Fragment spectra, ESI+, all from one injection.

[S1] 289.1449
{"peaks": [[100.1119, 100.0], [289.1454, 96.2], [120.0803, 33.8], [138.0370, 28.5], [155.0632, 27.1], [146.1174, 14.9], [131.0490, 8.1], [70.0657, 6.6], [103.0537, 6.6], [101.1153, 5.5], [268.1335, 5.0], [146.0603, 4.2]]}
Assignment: By mass alone: 120.0803 C8H10N+, 103.0537 C8H7+, 70.0657 C4H8N+. Retention 7.1 min.

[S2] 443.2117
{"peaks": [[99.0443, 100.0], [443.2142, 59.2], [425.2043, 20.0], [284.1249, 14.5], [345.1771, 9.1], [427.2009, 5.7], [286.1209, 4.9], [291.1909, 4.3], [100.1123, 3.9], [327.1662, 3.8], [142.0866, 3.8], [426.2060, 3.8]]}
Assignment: Formula candidates: C19H31N4O8+, score 0.32. By mass alone: 99.0443 C5H7O2+. Retention 7.4 min.

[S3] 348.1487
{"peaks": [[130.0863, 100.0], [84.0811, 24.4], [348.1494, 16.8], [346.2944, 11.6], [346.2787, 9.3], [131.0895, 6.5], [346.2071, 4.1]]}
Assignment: Formula candidates: C11H26NO11+, score 0.22. By mass alone: 130.0863 C6H12NO2+, 84.0811 C5H10N+. Retention 7.8 min.

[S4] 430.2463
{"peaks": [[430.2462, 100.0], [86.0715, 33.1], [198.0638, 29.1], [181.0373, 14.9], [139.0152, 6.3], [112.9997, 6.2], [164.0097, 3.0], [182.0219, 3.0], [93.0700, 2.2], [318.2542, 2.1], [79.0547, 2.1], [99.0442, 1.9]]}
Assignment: By mass alone: 99.0442 C5H7O2+, 93.0700 C7H9+, 79.0547 C6H7+. Retention 8.1 min.

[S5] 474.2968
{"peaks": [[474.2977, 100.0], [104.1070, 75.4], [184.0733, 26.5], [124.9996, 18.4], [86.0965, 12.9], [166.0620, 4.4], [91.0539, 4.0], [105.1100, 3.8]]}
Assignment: Best ion formula, uncertain: C24H45NO6P+. Confidence 0.74. Retention 8.1 min.
Annotated peaks: 474.2977: precursor | 184.0733: C5H15NO4P+ | 166.0620: C5H13NO3P+ | 124.9996: C2H6O4P+ | 104.1070: C5H14NO+ | 91.0539: C7H7+ | 86.0965: C5H12N+

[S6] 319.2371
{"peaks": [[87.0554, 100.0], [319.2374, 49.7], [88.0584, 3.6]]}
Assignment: Best ion formula, uncertain: C19H31N2O2+. This ion alone may not settle the call. Confidence 0.85. Retention 8.3 min.
Annotated peaks: 319.2374: precursor | 87.0554: C3H7N2O+

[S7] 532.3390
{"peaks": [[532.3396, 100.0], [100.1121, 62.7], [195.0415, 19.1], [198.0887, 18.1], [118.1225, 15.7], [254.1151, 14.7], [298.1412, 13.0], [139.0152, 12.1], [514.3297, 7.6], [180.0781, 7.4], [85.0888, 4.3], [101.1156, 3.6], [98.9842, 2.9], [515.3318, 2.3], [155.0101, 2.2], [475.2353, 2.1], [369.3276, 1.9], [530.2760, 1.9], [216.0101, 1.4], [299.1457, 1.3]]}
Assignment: Formula candidates: C27H51NO7P+, score 0.86; C25H52NNaO7P+, score 0.11. Top candidate: [M+H]+ of C27H50NO7P. If C27H51NO7P+: fragment formulas: 514.3297 C27H49NO6P+, 298.1412 C11H25NO6P+, 254.1151 C9H21NO5P+, 198.0887 C6H17NO4P+, 195.0415 C6H12O5P+, 180.0781 C6H15NO3P+, 139.0152 C3H8O4P+, 118.1225 C6H16NO+, 100.1121 C6H14N+, 98.9842 H4O4P+. Neutral losses: H2O to 514.3297. Retention 8.4 min.

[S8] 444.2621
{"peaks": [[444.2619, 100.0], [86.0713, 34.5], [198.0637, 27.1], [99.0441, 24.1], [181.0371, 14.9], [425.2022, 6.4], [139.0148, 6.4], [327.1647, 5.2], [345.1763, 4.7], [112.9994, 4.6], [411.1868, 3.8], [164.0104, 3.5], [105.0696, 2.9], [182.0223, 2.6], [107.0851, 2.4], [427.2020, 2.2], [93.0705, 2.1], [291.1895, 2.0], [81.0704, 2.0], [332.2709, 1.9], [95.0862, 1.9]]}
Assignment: By mass alone: 107.0851 C8H11+, 105.0696 C8H9+, 99.0441 C5H7O2+, 95.0862 C7H11+, 93.0705 C7H9+, 81.0704 C6H9+. Retention 8.4 min.

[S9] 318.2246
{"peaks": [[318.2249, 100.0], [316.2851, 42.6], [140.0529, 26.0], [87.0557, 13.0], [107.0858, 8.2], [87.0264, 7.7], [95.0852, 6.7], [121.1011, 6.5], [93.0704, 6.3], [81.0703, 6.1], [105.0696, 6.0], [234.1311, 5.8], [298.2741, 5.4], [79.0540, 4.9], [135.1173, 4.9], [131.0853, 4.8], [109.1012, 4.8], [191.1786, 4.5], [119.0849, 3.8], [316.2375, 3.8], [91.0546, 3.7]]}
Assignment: By mass alone: 135.1173 C10H15+, 131.0853 C10H11+, 121.1011 C9H13+, 119.0849 C9H11+, 109.1012 C8H13+, 107.0858 C8H11+, 105.0696 C8H9+, 95.0852 C7H11+, 93.0704 C7H9+, 91.0546 C7H7+, 87.0557 C3H7N2O+, 81.0703 C6H9+, 79.0540 C6H7+. Retention 8.6 min.

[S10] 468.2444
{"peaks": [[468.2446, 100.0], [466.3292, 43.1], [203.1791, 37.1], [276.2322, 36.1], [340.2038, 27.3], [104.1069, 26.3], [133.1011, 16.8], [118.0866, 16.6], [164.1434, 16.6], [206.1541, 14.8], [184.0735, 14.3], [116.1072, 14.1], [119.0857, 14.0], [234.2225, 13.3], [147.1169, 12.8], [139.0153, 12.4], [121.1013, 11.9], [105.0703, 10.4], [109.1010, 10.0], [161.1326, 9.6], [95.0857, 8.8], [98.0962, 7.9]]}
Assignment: By mass alone: 164.1434 C11H18N+, 161.1326 C12H17+, 147.1169 C11H15+, 133.1011 C10H13+, 121.1013 C9H13+, 119.0857 C9H11+, 118.0866 C5H12NO2+, 116.1072 C6H14NO+, 109.1010 C8H13+, 105.0703 C8H9+, 104.1069 C5H14NO+, 98.0962 C6H12N+, 95.0857 C7H11+. Retention 8.8 min.

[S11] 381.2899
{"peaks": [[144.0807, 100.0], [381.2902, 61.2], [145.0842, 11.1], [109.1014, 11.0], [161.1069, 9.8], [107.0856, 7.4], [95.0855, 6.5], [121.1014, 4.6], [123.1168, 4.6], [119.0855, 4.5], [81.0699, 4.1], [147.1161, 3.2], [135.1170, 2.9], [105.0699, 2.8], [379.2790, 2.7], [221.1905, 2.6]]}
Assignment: Likely formula C25H36N2O ([M+H]+, ion C25H37N2O+). Confidence 0.73. Retention 9.2 min.
Annotated peaks: 381.2902: precursor | 161.1069: C10H13N2+ | 144.0807: C10H10N+ | 123.1168: C9H15+ | 121.1014: C9H13+ | 119.0855: C9H11+ | 109.1014: C8H13+ | 107.0856: C8H11+ | 95.0855: C7H11+ | 81.0699: C6H9+
Possible structures for C25H36N2O [M+H]+ (probability): CC(C)=CCCC(C)=CCCC(C)CC(=O)NCCc1c[nH]c2ccccc12 (in silico), p=0.16 | something else, p=0.84

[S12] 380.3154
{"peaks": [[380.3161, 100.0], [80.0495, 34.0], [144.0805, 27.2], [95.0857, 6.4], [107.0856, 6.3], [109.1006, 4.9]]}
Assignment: Best ion formula, uncertain: C23H42NO3+. Confidence 0.90. Retention 9.3 min.
Annotated peaks: 380.3161: precursor | 144.0805: C10H10N+ | 109.1006: C8H13+ | 107.0856: C8H11+ | 95.0857: C7H11+ | 80.0495: C5H6N+

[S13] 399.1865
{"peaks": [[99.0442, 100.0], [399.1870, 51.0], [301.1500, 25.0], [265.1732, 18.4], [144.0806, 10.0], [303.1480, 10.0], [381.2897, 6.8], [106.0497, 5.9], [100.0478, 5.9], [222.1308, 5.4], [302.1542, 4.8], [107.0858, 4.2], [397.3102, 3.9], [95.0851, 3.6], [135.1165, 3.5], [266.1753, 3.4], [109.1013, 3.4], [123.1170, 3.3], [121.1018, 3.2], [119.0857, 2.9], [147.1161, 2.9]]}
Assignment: By mass alone: 144.0806 C10H10N+, 106.0497 C3H8NO3+, 99.0442 C5H7O2+. Retention 9.4 min.

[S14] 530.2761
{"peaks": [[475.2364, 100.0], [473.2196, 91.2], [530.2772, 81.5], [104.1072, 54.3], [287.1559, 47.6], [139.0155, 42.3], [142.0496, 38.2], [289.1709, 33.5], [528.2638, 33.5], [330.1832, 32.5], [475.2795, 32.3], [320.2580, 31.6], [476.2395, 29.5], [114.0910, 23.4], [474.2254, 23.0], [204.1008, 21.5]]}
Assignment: By mass alone: 142.0496 C6H8NO3+, 104.1072 C5H14NO+. Retention 9.6 min.

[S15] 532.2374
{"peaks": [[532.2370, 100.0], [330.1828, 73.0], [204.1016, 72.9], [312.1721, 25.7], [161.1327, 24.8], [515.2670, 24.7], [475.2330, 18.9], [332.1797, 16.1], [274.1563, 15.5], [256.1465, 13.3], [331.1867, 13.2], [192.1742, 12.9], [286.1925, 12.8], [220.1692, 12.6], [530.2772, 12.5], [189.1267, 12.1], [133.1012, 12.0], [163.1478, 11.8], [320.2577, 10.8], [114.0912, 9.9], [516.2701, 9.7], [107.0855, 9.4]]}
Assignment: By mass alone: 163.1478 C12H19+, 161.1327 C12H17+, 133.1012 C10H13+, 107.0855 C8H11+. Retention 9.7 min.

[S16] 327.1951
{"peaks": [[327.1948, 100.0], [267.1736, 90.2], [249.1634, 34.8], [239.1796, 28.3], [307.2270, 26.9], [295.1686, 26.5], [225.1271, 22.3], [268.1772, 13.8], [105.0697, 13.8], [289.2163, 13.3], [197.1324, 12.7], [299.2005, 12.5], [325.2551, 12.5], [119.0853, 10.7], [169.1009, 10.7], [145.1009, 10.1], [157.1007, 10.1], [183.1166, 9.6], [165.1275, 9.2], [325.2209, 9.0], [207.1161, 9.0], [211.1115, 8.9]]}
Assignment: Best ion formula, uncertain: C21H27O3+. Confidence 0.86. Retention 9.7 min.
Annotated peaks: 299.2005: C20H27O2+ loss of CO | 295.1686: C20H23O2+ loss of CH4O | 267.1736: C19H23O+ loss of C2H4O2 | 249.1634: C19H21+ loss of C2H6O3 | 239.1796: C18H23+ loss of C3H4O3 | 225.1271: C16H17O+ | 211.1115: C15H15O+ | 207.1161: C16H15+ | 197.1324: C15H17+ | 183.1166: C14H15+ | 169.1009: C13H13+ | 165.1275: C11H17O+ | 157.1007: C12H13+ | 145.1009: C11H13+ | 119.0853: C9H11+ | 105.0697: C8H9+

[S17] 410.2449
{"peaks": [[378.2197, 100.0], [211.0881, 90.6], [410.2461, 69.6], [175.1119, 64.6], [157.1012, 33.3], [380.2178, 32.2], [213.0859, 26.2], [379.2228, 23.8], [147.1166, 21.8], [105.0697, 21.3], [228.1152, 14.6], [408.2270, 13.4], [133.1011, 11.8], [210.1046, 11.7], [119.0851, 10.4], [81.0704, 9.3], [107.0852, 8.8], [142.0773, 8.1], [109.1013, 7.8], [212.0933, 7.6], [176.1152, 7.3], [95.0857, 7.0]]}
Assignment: Neutral losses: CH4O to 378.2197. By mass alone: 157.1012 C12H13+, 147.1166 C11H15+, 133.1011 C10H13+, 119.0851 C9H11+, 109.1013 C8H13+, 107.0852 C8H11+, 105.0697 C8H9+, 95.0857 C7H11+, 81.0704 C6H9+. Retention 9.9 min.

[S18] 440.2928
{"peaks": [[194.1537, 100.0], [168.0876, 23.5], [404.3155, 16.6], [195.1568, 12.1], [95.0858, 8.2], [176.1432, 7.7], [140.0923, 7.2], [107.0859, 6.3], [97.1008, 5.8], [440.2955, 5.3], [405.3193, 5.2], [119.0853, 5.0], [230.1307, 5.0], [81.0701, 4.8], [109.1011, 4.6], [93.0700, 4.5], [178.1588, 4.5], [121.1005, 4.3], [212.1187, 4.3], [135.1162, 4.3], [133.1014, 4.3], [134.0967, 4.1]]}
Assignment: Best ion formula, uncertain: C23H42N3O3S+. Confidence 0.52. Retention 10.0 min.
Annotated peaks: 440.2955: precursor | 230.1307: C10H20N3OS+ | 212.1187: C13H14N3+ | 194.1537: C12H20NO+ | 178.1588: C12H20N+ | 176.1432: C12H18N+ | 135.1162: C10H15+ | 134.0967: C9H12N+ | 133.1014: C10H13+ | 121.1005: C9H13+ | 119.0853: C9H11+ | 109.1011: C8H13+ | 107.0859: C8H11+ | 97.1008: C7H13+ | 95.0858: C7H11+ | 93.0700: C7H9+ | 81.0701: C6H9+
Possible structures for C23H41N3O3S [M+H]+ (probability): agelasidine D, CC(=CCCC(=CCS(=O)(=O)CCNC(=N)N)CO)CCC1(C)C(C)=CCCC1C, p=0.29 | agelasidine E, C=CC(C)(CCC=C(C)CCC1(C)C(CO)=CCCC1C)S(=O)(=O)CCNC(=N)N, p=0.03 | something else, p=0.68

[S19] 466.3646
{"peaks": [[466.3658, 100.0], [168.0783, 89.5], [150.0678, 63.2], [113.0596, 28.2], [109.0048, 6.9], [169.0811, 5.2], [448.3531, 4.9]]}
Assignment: Best ion formula, uncertain: C24H53NO5P+. Confidence 0.73. Retention 10.3 min.
Annotated peaks: 466.3658: precursor | 448.3531: C24H51NO4P+ loss of H2O | 168.0783: C5H15NO3P+ | 113.0596: C6H9O2+ | 109.0048: C2H6O3P+

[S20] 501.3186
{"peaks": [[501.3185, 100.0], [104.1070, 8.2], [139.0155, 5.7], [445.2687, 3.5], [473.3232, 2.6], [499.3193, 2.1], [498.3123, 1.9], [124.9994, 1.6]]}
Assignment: Neutral losses: CO to 473.3232. By mass alone: 104.1070 C5H14NO+. Retention 10.4 min.

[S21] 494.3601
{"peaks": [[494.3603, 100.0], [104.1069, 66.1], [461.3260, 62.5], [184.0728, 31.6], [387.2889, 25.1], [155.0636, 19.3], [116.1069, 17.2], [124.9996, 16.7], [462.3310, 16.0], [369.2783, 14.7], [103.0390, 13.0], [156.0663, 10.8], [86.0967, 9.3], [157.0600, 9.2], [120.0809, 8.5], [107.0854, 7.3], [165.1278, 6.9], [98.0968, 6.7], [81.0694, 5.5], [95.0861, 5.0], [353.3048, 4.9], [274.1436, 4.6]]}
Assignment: Likely formula C25H52NO6P ([M+H]+, ion C25H53NO6P+). Likely class: Glycerophospholipids. Confidence 0.92. Retention 10.5 min.
Annotated peaks: 494.3603: precursor | 353.3048: C22H41O3+ | 184.0728: C5H15NO4P+ | 165.1278: C11H17O+ | 124.9996: C2H6O4P+ | 120.0809: C8H10N+ | 116.1069: C6H14NO+ | 107.0854: C8H11+ | 104.1069: C5H14NO+ | 103.0390: C4H7O3+ | 98.0968: C6H12N+ | 95.0861: C7H11+ | 86.0967: C5H12N+ | 81.0694: C6H9+

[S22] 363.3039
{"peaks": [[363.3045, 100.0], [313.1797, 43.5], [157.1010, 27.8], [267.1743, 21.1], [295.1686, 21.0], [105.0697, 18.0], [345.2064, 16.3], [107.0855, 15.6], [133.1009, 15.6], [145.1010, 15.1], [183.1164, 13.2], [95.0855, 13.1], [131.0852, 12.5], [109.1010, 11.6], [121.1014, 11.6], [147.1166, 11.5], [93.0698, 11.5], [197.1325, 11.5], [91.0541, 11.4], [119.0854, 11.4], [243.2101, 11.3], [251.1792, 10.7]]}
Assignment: The ion is C27H39+. A better scan would help confirm this. Confidence 0.93. Retention 10.5 min.
Annotated peaks: 363.3045: precursor | 251.1792: C19H23+ | 243.2101: C18H27+ | 197.1325: C15H17+ | 183.1164: C14H15+ | 157.1010: C12H13+ | 147.1166: C11H15+ | 145.1010: C11H13+ | 133.1009: C10H13+ | 131.0852: C10H11+ | 121.1014: C9H13+ | 119.0854: C9H11+ | 109.1010: C8H13+ | 107.0855: C8H11+ | 105.0697: C8H9+ | 95.0855: C7H11+ | 93.0698: C7H9+ | 91.0541: C7H7+

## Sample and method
Organism or sample type: Callyspongia (sponge)
This injection: material: frozen sponge tissue; extract: dichloromethane-methanol (1:1); setting: Solomon Islands; method: C18 reversed phase, positive ESI, Bruker ImpactII Qq-TOF
Title: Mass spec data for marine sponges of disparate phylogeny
Keywords: Marine sponge, Natural products
